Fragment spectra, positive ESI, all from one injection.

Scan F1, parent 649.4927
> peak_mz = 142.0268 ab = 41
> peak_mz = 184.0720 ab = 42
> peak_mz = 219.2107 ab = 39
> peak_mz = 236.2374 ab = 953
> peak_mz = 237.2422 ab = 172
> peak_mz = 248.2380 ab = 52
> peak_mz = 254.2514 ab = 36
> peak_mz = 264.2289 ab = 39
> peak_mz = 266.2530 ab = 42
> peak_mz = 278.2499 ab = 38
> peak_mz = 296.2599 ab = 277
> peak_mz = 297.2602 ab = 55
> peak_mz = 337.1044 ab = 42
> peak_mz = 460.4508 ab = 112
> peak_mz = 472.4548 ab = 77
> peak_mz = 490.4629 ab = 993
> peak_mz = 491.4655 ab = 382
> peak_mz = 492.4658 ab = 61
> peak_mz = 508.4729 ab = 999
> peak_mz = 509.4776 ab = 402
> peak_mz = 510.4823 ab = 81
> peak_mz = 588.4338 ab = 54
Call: Tentatively the lipid PE-Cer 32:1;O3 (C34H69N2O7P, [M+H]+). tR 9.3 min.
Annotated peaks: 508.4729: C32H62NO3+ | 490.4629: C32H60NO2+ | 460.4508: C31H58NO+ | 248.2380: C17H30N+ | 236.2374: C16H30N+ | 142.0268: C2H9NO4P+

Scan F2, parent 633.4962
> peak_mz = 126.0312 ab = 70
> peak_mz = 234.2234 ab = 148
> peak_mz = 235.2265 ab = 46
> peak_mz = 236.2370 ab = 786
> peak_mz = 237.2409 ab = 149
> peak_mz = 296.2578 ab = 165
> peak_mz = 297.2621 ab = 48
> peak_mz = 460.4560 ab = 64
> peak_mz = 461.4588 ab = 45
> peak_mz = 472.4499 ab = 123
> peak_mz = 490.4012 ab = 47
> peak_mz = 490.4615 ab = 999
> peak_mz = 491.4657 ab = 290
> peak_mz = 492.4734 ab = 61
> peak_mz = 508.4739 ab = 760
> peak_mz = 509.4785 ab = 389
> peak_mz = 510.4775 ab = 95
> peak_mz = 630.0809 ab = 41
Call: Likely the lipid PE-Cer 32:1;O2 (C34H69N2O6P, [M+H]+). tR 9.3 min.
Annotated peaks: 508.4739: C32H62NO3+ | 490.4615: C32H60NO2+ | 490.4012: C27H57NO4P+ | 472.4499: C32H58NO+ | 296.2578: C18H34NO2+ | 236.2370: C16H30N+ | 126.0312: C2H9NO3P+

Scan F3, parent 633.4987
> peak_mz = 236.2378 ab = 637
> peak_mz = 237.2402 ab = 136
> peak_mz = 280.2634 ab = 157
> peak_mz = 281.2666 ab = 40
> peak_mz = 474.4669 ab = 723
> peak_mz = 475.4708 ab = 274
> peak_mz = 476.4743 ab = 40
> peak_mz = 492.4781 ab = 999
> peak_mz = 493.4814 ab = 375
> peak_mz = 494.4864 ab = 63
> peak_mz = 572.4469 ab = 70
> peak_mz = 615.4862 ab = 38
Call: Likely the lipid PE-Cer 32:1;O2 (C34H69N2O6P, [M+H]+). tR 9.5 min.
Annotated peaks: 492.4781: C32H62NO2+ | 474.4669: C32H60NO+ | 280.2634: C18H34NO+ | 236.2378: C16H30N+

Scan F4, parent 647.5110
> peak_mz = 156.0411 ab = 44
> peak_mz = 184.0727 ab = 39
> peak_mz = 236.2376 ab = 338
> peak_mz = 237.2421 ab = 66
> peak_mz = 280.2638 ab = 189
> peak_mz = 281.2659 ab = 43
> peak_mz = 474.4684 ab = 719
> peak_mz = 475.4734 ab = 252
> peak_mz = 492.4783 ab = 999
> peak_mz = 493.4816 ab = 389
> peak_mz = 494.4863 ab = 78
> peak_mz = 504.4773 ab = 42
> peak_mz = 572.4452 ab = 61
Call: Tentatively the lipid PE-Cer 33:1;O2 (C35H71N2O6P, [M+H]+). tR 9.6 min.
Annotated peaks: 572.4452: C32H63NO5P+ (loss of C3H9NO) | 504.4773: C33H62NO2+ | 492.4783: C32H62NO2+ | 474.4684: C32H60NO+ | 280.2638: C18H34NO+ | 236.2376: C16H30N+ | 156.0411: C3H11NO4P+

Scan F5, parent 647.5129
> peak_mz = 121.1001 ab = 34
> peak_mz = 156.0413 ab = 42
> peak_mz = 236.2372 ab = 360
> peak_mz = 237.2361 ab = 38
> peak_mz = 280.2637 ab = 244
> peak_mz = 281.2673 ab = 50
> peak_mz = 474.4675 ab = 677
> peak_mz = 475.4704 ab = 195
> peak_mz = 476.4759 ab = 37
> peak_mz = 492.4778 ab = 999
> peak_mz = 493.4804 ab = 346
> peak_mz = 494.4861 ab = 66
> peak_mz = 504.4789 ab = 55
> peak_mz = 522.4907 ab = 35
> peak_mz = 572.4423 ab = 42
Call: Tentatively the lipid PE-Cer 33:1;O2 (C35H71N2O6P, [M+H]+). tR 9.7 min.
Annotated peaks: 572.4423: C32H63NO5P+ (loss of C3H9NO) | 504.4789: C33H62NO2+ | 492.4778: C32H62NO2+ | 474.4675: C32H60NO+ | 280.2637: C18H34NO+ | 236.2372: C16H30N+ | 156.0413: C3H11NO4P+

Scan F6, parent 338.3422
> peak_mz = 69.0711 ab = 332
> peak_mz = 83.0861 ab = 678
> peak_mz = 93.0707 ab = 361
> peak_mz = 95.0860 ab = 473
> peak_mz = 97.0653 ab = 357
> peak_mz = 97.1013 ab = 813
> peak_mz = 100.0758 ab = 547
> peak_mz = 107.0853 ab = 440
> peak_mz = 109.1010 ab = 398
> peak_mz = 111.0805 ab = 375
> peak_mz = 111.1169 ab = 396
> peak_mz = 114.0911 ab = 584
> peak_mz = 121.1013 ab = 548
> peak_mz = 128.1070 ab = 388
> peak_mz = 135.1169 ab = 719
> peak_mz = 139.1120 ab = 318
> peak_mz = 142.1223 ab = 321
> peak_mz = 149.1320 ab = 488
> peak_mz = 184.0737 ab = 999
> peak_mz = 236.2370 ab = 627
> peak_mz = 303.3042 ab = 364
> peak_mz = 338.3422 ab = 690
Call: Neutral losses: H2O + NH3 to 303.3042. Low-mass fragments fit 139.1120 C9H15O+, 135.1169 C10H15+, 128.1070 C7H14NO+, 121.1013 C9H13+, 114.0911 C6H12NO+, 111.1169 C8H15+, 111.0805 C7H11O+, 109.1010 C8H13+, 107.0853 C8H11+, 100.0758 C5H10NO+, 97.1013 C7H13+, 97.0653 C6H9O+, 95.0860 C7H11+, 83.0861 C6H11+. No confident formula. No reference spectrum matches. tR 9.8 min.

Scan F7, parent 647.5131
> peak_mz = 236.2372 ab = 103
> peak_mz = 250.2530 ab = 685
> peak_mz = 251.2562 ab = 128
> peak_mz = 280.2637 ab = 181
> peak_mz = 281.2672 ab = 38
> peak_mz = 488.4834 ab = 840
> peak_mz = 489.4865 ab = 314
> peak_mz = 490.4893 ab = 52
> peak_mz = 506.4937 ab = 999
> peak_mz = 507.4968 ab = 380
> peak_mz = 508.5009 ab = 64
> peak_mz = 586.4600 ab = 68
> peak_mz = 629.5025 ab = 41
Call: Tentatively the lipid PE-Cer 33:1;O2 (C35H71N2O6P, [M+H]+). tR 9.9 min.
Annotated peaks: 629.5025: C35H70N2O5P+ (loss of H2O) | 586.4600: C33H65NO5P+ (loss of C2H7NO) | 506.4937: C33H64NO2+ | 488.4834: C33H62NO+ | 280.2637: C18H34NO+ | 250.2530: C17H32N+ | 236.2372: C16H30N+

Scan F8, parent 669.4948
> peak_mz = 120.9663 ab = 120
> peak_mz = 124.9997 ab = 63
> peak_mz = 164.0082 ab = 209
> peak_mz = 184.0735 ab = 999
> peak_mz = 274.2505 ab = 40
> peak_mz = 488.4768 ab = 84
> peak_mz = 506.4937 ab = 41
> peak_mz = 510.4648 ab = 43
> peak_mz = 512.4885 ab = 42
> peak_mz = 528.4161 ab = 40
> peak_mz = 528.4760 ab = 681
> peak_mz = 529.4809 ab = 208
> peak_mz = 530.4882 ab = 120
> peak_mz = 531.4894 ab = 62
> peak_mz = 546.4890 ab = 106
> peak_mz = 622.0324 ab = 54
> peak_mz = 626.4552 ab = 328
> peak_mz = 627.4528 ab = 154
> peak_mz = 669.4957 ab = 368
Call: Ion formula probably C35H71N2NaO6P+. This ion alone may not settle the call. tR 10.0 min.
Annotated peaks: 669.4957: precursor | 528.4760: C33H63NNaO2+ | 506.4937: C33H64NO2+ | 164.0082: C2H8NNaO4P+

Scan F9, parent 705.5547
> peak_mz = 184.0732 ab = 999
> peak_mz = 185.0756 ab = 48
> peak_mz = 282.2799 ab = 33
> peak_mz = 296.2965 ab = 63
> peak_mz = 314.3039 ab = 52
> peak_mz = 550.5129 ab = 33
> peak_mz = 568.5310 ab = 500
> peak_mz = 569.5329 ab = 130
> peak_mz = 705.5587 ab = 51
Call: Ion formula probably C38H78N2O7P+. tR 10.1 min.
Annotated peaks: 705.5587: precursor | 568.5310: C35H70NO4+

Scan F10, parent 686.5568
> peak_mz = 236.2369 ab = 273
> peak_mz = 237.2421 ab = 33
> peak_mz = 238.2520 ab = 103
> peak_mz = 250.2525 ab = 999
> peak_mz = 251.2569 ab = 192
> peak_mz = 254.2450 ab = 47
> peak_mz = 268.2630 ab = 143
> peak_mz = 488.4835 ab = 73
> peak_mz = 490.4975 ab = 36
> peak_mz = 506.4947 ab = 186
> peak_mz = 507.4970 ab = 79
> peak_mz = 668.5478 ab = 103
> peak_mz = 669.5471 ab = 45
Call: Tentatively the lipid HexCer 33:1;O2 (C39H75NO8, [M+H]+). tR 10.2 min.
Annotated peaks: 668.5478: C39H74NO7+ (loss of H2O) | 506.4947: C33H64NO2+ | 488.4835: C33H62NO+ | 268.2630: C17H34NO+ | 250.2525: C17H32N+ | 236.2369: C16H30N+

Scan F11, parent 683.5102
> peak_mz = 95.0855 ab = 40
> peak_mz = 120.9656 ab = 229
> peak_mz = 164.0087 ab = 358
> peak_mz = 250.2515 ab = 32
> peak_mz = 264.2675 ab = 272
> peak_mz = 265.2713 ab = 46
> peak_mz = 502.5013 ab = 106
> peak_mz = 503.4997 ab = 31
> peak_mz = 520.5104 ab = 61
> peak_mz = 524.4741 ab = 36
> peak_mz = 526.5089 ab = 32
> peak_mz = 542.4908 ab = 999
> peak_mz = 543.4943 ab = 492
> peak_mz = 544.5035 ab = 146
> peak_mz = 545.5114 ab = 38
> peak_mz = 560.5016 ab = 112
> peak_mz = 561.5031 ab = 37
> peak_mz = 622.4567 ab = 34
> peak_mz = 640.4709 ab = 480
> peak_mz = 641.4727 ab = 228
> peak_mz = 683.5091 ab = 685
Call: Likely formula C36H73N2O6P ([M+Na]+, ion C36H73N2NaO6P+). tR 10.5 min.

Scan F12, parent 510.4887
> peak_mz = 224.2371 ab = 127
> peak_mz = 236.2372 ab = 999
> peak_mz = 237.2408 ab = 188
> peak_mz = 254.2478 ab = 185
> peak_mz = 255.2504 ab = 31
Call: Likely the lipid Cer 32:1;O2 (C32H63NO3, [M+H]+). tR 10.8 min.
Annotated peaks: 254.2478: C16H32NO+ | 236.2372: C16H30N+ | 224.2371: C15H30N+

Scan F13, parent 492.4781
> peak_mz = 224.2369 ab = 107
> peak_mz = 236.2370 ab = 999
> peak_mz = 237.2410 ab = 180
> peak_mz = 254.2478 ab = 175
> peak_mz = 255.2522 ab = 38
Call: Tentatively the lipid Cer 32:1;O2 (C32H63NO3, [M+H-H2O]+). tR 10.8 min.
Annotated peaks: 254.2478: C16H32NO+ | 236.2370: C16H30N+ | 224.2369: C15H30N+

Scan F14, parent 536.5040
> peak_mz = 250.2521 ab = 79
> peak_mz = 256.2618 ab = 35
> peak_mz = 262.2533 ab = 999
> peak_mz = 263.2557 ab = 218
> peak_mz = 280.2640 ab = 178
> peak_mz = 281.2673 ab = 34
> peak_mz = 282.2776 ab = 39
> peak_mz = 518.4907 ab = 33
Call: Tentatively the lipid Cer 34:2;O2 (C34H65NO3, [M+H]+). This ion alone may not settle the call. tR 11.0 min.
Annotated peaks: 280.2640: C18H34NO+ | 262.2533: C18H32N+ | 250.2521: C17H32N+

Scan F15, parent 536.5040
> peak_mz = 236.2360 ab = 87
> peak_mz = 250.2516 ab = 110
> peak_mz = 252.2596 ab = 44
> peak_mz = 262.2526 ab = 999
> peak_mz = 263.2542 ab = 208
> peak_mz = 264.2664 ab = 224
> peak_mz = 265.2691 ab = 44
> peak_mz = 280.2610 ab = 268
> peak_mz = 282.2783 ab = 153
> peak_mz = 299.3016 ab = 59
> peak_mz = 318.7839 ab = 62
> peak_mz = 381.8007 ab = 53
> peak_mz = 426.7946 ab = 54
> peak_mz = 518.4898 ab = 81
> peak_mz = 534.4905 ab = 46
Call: Tentatively the lipid Cer 34:2;O2 (C34H65NO3, [M+H]+). This ion alone may not settle the call. tR 11.0 min.
Annotated peaks: 282.2783: C18H36NO+ | 262.2526: C18H32N+

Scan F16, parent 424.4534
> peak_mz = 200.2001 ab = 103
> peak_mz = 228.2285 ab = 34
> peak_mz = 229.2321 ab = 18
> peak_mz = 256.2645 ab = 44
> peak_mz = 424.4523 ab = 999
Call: Likely formula C28H57NO ([M+H]+, ion C28H58NO+). This scan alone may not settle the call. tR 11.4 min.
Chance of each structure for C28H57NO [M+H]+: N-hexadecyldodecanamide, CCCCCCCCCCCCCCCCNC(=O)CCCCCCCCCCC: 0.32 | N-dodecylhexadecanamide, CCCCCCCCCCCCCCCC(=O)NCCCCCCCCCCCC: 0.21 | N-tetradecyltetradecanamide, CCCCCCCCCCCCCCNC(=O)CCCCCCCCCCCCC: 0.15 | something else: 0.32
Annotated peaks: 424.4523: precursor | 256.2645: C16H34NO+ | 200.2001: C12H26NO+

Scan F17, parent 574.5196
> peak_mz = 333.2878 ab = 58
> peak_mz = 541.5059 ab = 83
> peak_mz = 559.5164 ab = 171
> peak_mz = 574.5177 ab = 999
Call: The ion is C35H69NNaO3+. This ion alone may not settle the call. tR 11.6 min.

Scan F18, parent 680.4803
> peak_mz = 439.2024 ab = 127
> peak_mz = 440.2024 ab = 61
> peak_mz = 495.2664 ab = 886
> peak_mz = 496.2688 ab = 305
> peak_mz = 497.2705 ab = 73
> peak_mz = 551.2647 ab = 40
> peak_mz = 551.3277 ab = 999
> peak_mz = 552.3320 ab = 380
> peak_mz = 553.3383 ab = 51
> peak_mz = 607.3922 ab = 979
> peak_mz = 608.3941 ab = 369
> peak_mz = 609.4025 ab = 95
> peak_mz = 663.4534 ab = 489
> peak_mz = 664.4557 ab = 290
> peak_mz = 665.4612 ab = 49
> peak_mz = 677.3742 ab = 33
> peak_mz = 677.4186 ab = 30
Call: [M+NH4]+ of C42H63O4P, probably Tris(2,4-di-tert-butylphenyl)phosphate, CC(C)(C)c1ccc(OP(=O)(Oc2ccc(C(C)(C)C)cc2C(C)(C)C)Oc2ccc(C(C)(C)C)cc2C(C)(C)C)c(C(C)(C)C)c1. Likely class: Organic phosphoric acids and derivatives. tR 11.8 min.
Chance of each structure for C42H63O4P [M+NH4]+: Tris(2,4-di-tert-butylphenyl)phosphate, CC(C)(C)c1ccc(OP(=O)(Oc2ccc(C(C)(C)C)cc2C(C)(C)C)Oc2ccc(C(C)(C)C)cc2C(C)(C)C)c(C(C)(C)C)c1: 0.80 | something else: 0.20
Annotated peaks: 663.4534: C42H64O4P+ (loss of NH3) | 607.3922: C38H56O4P+ (loss of C4H11N) | 551.3277: C34H48O4P+ | 495.2664: C30H40O4P+ | 439.2024: C26H32O4P+

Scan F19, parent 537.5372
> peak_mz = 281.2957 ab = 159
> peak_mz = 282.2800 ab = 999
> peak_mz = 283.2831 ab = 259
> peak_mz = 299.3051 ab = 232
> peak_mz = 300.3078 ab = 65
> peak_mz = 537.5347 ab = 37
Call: [M+H]+ of C34H68N2O2; a weak lead is N-[2-(hexadecanoylamino)ethyl]hexadecanamide, CCCCCCCCCCCCCCCC(=O)NCCNC(=O)CCCCCCCCCCCCCCC or something close to it. Likely class: Fatty Acyls. tR 12.0 min.
Chance of each structure for C34H68N2O2 [M+H]+: N-[2-(hexadecanoylamino)ethyl]hexadecanamide, CCCCCCCCCCCCCCCC(=O)NCCNC(=O)CCCCCCCCCCCCCCC: 0.68 | something else: 0.32
Annotated peaks: 537.5347: precursor | 299.3051: C18H39N2O+ | 282.2800: C18H36NO+ | 281.2957: C18H37N2+

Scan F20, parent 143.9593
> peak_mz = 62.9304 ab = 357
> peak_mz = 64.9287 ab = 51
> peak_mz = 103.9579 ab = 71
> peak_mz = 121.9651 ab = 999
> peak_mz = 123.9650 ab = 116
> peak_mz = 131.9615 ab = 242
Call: Likely inorganic or metal-containing ion. tR 13.0 min.

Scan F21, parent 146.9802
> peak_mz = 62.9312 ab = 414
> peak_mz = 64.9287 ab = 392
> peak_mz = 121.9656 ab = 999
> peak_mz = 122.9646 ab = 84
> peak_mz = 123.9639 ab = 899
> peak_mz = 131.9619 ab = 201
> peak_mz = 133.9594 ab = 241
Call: Likely inorganic or metal-containing ion. tR 13.1 min.

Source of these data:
Source given for the study: food metagenome
MS platform: maXis
Study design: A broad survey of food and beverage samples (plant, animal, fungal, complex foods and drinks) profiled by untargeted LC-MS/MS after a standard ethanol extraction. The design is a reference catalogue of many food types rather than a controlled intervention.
Extract: ethanol-water (19:1)
Material: Snails_cooked_NS_as_to_cooking_method
Method: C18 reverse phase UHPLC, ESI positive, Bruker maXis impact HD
Setting: solid material, frozen
Project: GFOP - Food - Beverage - Data set 1
